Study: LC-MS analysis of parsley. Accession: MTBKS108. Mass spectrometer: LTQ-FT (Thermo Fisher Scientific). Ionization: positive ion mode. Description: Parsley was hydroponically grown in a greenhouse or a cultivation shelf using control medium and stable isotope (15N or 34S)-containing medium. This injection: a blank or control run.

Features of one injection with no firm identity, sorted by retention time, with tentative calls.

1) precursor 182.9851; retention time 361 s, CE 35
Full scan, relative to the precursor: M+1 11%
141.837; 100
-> Likely inorganic or metal-containing ion. A better scan would help confirm this. (p = 0.78)

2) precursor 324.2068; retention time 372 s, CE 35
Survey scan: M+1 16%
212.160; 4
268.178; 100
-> Ion formula probably C20H26N3O+. A better scan would help confirm this. Much of the strong signal is not assigned to this ion.

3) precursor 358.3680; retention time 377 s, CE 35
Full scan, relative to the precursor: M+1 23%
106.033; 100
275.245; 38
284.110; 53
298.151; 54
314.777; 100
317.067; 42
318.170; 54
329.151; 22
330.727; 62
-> Ion formula probably C22H48NO2+. Much of the strong signal is not assigned to this ion.
